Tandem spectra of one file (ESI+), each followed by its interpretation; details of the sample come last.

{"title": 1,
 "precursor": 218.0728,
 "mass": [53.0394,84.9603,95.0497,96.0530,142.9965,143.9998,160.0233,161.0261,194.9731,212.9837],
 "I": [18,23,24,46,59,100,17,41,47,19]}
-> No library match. No confident formula. Retention time: 185 s. Collision energy 35.

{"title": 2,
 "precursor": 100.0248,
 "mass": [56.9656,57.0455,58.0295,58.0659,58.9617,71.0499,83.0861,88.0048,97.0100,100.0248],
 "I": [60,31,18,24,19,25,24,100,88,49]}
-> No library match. No confident formula. The spectrum may be mixed. Retention time: 186 s. Collision energy 35.

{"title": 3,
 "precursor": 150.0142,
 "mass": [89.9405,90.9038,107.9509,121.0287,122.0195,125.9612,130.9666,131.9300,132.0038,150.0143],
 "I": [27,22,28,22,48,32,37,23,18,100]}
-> Likely inorganic or metal-containing ion. The spectrum may be mixed. Retention time: 188 s. Collision energy 35.

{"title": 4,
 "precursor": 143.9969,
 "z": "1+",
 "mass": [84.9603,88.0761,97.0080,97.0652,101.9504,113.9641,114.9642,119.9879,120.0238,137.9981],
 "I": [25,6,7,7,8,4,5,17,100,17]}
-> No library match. No confident formula. Retention time: 188 s. Collision energy 35.

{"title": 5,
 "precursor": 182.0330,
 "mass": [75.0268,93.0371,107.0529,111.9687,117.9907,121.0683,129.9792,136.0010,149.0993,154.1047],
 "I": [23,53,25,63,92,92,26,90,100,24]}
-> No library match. No confident formula. Retention time: 189 s. Collision energy 35.

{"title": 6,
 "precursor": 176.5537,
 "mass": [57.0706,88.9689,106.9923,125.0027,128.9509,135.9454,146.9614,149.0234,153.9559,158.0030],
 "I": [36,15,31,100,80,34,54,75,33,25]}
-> Likely inorganic or metal-containing ion. This scan alone may not settle the call. The spectrum may be mixed. Retention time: 193 s. Collision energy 35.

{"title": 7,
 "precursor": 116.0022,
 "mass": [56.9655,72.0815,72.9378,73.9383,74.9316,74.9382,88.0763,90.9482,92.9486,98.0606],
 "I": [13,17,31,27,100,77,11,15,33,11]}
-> Likely inorganic or metal-containing ion. The spectrum may be mixed. Retention time: 193 s. Collision energy 35.

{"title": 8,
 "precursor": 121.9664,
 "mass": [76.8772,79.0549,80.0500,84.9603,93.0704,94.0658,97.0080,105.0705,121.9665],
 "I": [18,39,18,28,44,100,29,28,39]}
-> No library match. No confident formula. The spectrum may be mixed. Retention time: 194 s. Collision energy 35.

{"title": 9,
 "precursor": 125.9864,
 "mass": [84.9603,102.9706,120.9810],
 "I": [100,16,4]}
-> Likely calcium adduct ion: CaC3H4NO2+. Retention time: 195 s. Collision energy 35.

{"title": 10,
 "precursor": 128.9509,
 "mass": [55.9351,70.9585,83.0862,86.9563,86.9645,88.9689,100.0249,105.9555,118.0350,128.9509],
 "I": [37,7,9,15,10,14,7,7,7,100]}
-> Likely inorganic or metal-containing ion. Retention time: 198 s. Collision energy 35.

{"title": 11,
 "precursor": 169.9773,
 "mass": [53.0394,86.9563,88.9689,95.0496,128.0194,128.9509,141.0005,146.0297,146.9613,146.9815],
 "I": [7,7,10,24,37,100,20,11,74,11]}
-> Likely iron adduct ion: FeC4H6N2O2+. Retention time: 198 s. Collision energy 35.

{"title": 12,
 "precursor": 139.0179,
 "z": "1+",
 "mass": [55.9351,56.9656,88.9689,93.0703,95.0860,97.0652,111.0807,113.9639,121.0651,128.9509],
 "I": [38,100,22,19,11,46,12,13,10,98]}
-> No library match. No confident formula. Retention time: 199 s. Collision energy 35.

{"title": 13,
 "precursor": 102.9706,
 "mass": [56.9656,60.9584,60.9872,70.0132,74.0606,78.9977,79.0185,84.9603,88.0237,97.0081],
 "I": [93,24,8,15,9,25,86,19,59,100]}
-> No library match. No confident formula. Losses from the precursor: CH2O2 to 56.9656. The spectrum may be mixed. Retention time: 200 s. Collision energy 35.

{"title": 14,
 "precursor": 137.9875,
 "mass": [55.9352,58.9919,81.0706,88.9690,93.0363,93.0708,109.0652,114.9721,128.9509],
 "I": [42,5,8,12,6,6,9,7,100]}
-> Likely inorganic or metal-containing ion. Retention time: 200 s. Collision energy 35.

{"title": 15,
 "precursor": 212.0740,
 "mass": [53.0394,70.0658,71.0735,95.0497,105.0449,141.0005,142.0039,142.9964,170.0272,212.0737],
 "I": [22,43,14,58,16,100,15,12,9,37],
 "ion": ["C4H5+","C4H8N+","","C6H7O+","","C6H5O2S+ (loss of C4H9N)","","","C7H8NO2S+ (loss of C3H6)","C10H14NO2S+ (precursor)"]}
-> Tentatively 1-(benzenesulfonyl)pyrrolidine, O=S(=O)(c1ccccc1)N1CCCC1 or a related isomer (C10H13NO2S, [M+H]+). Class: Benzene and substituted derivatives. Retention time: 201 s. Collision energy 35.
Possible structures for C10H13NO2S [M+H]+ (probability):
1-(benzenesulfonyl)pyrrolidine, O=S(=O)(c1ccccc1)N1CCCC1 0.46
something else 0.54

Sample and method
Instrument: Thermo Q Exactive HF hybrid Orbitrap
Study design: Particulate metabolites were measured in surface seawater near the Hawaiian coast during a volcanic eruption. Stations differ in impact from lava-driven upwelling, with one station inside a phytoplankton bloom and another oligotrophic. The study asks how community metabolism differs between them.
Run type: pooled QC
Run details: material: Phytoplankton
Study: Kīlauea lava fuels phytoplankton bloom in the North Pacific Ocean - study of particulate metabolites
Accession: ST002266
